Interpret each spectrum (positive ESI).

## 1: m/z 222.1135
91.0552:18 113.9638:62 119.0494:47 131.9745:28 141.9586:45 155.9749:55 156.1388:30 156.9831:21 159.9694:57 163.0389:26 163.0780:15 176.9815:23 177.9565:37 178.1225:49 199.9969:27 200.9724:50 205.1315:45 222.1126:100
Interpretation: Ion formula probably C12H16NO3+. A better scan would help confirm this. Some main peaks are unassigned, so the spectrum may be mixed. Eluted at 171 s.

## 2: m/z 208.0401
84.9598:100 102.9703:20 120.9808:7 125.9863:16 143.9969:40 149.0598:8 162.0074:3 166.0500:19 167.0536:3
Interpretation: Probably not a sample metabolite as such: calcium adduct ion, CaC7H10N3O2+. A better scan would help confirm this. Estimated probability 0.60. Eluted at 177 s.

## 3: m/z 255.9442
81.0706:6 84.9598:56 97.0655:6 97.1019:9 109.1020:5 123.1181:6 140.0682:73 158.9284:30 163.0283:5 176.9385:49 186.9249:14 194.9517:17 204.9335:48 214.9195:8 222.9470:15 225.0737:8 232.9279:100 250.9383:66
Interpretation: Reads as inorganic or metal-containing ion. Estimated probability 0.80. Eluted at 176 s.

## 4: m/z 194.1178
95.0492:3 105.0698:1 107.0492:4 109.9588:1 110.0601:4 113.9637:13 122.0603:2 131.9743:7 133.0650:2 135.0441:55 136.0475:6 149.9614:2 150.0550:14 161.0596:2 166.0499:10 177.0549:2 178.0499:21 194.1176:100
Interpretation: Fragments: 150.0550 C8H8NO2+, 135.0441 C8H7O2+, 110.0601 C6H8NO+. C11H16NO2+; most likely C11H15NO2 as [M+H]+. No structure assigned. Estimated probability 0.73. Eluted at 175 s.

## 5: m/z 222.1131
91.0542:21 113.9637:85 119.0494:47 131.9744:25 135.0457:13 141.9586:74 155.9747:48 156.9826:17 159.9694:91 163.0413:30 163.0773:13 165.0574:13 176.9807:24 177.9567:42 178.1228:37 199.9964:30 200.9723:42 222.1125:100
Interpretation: Composition C12H16NO3+; not identified further. A better scan would help confirm this. Some main peaks are unassigned, so the spectrum may be mixed. Eluted at 183 s.

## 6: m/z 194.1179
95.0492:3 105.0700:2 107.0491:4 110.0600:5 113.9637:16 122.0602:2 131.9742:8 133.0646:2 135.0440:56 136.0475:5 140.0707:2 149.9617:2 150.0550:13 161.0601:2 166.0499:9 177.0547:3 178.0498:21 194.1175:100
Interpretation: Assigned ions: 150.0550 C8H8NO2+, 135.0440 C8H7O2+, 110.0600 C6H8NO+. C11H16NO2+; most likely C11H15NO2 as [M+H]+. No structure assigned. Estimated probability 0.73. Eluted at 181 s.

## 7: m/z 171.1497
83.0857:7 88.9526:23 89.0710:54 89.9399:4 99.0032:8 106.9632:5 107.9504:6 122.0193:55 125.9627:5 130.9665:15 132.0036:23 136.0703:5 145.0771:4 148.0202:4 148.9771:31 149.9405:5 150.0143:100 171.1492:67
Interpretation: Small ions: 89.0710 C3H9N2O+, 83.0857 C6H11+. Eluted at 176 s.

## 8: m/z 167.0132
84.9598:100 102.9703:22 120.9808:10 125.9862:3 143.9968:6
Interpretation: Reads as inorganic or metal-containing ion. Estimated probability 0.80. Eluted at 180 s.

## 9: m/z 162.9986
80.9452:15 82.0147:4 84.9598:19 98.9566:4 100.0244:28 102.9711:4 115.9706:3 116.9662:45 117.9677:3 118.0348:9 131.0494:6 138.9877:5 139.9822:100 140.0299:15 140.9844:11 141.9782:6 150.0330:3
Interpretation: Reads as inorganic or metal-containing ion. A better scan would help confirm this. Estimated probability 0.74. Eluted at 177 s.

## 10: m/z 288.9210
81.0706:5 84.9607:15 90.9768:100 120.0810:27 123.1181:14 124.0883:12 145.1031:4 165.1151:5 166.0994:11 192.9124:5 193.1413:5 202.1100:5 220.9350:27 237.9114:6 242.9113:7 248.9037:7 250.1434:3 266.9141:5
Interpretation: Reads as inorganic or metal-containing ion. A better scan would help confirm this. Estimated probability 0.78. Eluted at 175 s.

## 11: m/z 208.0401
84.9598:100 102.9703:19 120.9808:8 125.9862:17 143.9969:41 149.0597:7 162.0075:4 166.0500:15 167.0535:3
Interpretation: Probably not a sample metabolite as such: calcium adduct ion, CaC7H10N3O2+. Estimated probability 0.80. Eluted at 182 s.

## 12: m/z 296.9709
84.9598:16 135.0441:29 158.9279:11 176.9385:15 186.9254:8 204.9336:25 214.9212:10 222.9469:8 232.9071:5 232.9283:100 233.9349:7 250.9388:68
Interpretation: Reads as inorganic or metal-containing ion. Estimated probability 0.80. Eluted at 168 s.

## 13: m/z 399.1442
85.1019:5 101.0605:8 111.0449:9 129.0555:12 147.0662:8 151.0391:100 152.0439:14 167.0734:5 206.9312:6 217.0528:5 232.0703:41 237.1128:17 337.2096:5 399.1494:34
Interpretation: Ion formula probably C22H23O7+. Another ion of the same compound would help confirm this. Estimated probability 0.75. Eluted at 171 s.

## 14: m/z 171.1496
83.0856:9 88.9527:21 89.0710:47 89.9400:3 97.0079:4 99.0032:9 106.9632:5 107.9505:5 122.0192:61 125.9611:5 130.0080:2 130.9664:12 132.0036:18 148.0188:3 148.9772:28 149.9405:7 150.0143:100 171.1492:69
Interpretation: Ion formula probably C9H19N2O+. The call may need more than this one scan. Some main peaks are unassigned, so the spectrum may be mixed. Eluted at 181 s.

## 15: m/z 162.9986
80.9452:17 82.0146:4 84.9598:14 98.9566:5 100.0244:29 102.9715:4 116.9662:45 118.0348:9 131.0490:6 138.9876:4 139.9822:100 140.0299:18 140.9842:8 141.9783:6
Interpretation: Reads as inorganic or metal-containing ion. A better scan would help confirm this. Estimated probability 0.78. Eluted at 183 s.

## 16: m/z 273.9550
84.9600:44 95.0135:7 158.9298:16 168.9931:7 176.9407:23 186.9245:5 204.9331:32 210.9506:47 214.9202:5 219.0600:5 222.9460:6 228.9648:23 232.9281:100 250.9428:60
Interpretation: Reads as inorganic or metal-containing ion. Estimated probability 0.80. Eluted at 179 s.

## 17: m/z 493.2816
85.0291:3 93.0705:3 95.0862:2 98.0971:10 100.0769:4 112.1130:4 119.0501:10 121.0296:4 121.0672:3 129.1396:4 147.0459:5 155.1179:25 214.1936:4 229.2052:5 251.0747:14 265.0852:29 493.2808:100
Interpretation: [M+H]+ of C28H36N4O4; a weak lead is O=C1C2c3cc(ccc3OC2c2ccc(O)cc2)C2CC(O)=NCCCN1CCCCNCCCN2 or something close to it. A better scan would help confirm this. Estimated probability 0.51. Eluted at 180 s.
Candidates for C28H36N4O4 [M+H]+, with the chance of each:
- 0.31 O=C1C2c3cc(ccc3OC2c2ccc(O)cc2)C2CC(O)=NCCCN1CCCCNCCCN2
- 0.11 O=C1CC2NCCCNCCCCN(CCCN1)C(=O)C=Cc1ccc(O)c(c1)Oc1ccc2cc1
- 0.10 O=C1CC2NCCCNCCCCN(CCCN1)C(=O)C1c3c(cccc32)OC1c1ccc(O)cc1
- 0.05 O=C1CC2NCCCCNCCCN(CCCN1)C(=O)C1c3cc2ccc3OC1c1ccc(O)cc1
- 0.43 none of these

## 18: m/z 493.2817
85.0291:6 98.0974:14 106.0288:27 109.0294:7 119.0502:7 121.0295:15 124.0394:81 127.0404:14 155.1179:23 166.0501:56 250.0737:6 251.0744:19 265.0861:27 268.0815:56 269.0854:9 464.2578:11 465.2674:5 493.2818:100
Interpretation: [M+H]+ of C28H36N4O4; a weak lead is O=C1C2c3cc(ccc3OC2c2ccc(O)cc2)C2CC(O)=NCCCN1CCCCNCCCN2 or something close to it. Class: 2-arylbenzofuran flavonoids. A better scan would help confirm this. Estimated probability 0.51. Eluted at 174 s.
Candidates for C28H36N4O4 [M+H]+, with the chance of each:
- 0.30 O=C1C2c3cc(ccc3OC2c2ccc(O)cc2)C2CC(O)=NCCCN1CCCCNCCCN2
- 0.07 O=C1CC2NCCCCNCCCN(CCCN1)C(=O)C1c3cc2ccc3OC1c1ccc(O)cc1
- 0.06 O=C1CC2NCCCNCCCCN(CCCN1)C(=O)C=Cc1ccc(O)c(c1)Oc1ccc2cc1
- 0.05 O=C1CC2NCCCNCCCCN(CCCN1)C(=O)C1c3c(cccc32)OC1c1ccc(O)cc1
- 0.52 none of these

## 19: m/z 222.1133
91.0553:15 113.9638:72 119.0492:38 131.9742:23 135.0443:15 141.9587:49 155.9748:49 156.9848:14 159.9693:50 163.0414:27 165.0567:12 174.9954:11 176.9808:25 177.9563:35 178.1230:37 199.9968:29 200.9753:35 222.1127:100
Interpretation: Ion formula probably C12H16NO3+. A better scan would help confirm this. Some main peaks are unassigned, so the spectrum may be mixed. Eluted at 176 s.

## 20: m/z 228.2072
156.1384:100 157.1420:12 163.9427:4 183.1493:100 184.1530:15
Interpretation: Ion formula probably C12H26N3O+. A better scan would help confirm this. Estimated probability 0.84. Eluted at 172 s.

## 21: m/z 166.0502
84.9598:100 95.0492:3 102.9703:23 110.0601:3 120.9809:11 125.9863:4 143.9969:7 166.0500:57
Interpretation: Probably not a sample metabolite as such: calcium adduct ion, CaC2H12N3O3+. Estimated probability 0.59. Eluted at 169 s.

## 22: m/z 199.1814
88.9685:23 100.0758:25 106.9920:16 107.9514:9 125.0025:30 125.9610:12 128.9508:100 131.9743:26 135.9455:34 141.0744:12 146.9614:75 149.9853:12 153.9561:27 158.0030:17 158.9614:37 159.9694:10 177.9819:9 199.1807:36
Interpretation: Ion formula probably C11H23N2O+. The call may need more than this one scan. Some main peaks are unassigned, so the spectrum may be mixed. Eluted at 176 s.

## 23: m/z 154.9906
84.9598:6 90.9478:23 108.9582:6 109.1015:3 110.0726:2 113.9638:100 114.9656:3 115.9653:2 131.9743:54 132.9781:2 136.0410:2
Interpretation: Reads as inorganic or metal-containing ion. Estimated probability 0.80. Eluted at 177 s.

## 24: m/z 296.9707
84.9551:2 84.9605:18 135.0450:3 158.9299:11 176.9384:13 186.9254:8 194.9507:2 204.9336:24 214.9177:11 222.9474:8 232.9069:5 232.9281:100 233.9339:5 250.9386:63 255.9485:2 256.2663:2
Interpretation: Reads as inorganic or metal-containing ion. Estimated probability 0.80. Eluted at 179 s.

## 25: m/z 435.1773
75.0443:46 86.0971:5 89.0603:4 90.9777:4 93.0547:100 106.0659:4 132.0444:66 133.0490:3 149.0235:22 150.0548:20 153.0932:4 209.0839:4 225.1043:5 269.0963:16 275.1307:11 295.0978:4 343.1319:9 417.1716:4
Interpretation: Fragment formulas: 269.0963 C20H13O+, 150.0548 C8H8NO2+, 149.0235 C8H5O3+, 132.0444 C8H6NO+, 93.0547 C3H9O3+, 75.0443 C3H7O2+. C21H27N2O8+; most likely C21H26N2O8 as [M+H]+. No structure assigned. Class: Benzene and substituted derivatives. Estimated probability 0.84. Eluted at 177 s.
Candidates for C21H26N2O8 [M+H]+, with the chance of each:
- 0.20 O=C(Nc1ccc(Cc2ccc(NC(=O)OCC(O)CO)cc2)cc1)OCC(O)CO (in silico)
- 0.03 O=C(Nc1ccc(Cc2ccc(NC(=O)OC(CO)CO)cc2)cc1)OC(CO)CO
- 0.77 none of these

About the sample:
Source: Zea mays
Instrument: Q-Exactive
Preparation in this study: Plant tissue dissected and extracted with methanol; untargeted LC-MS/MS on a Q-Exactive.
Study design: Corn tissue was incubated with Bacillus subtilis and compared with untreated control corn. Plant tissues were dissected and extracted with methanol for untargeted LC-MS/MS profiling, with samples arranged in multi-well plates.
Treatment: untreated control
Extract: methanol
Material: corn plant tissue
Project: Corn-Bacillus Interaction V
Tags: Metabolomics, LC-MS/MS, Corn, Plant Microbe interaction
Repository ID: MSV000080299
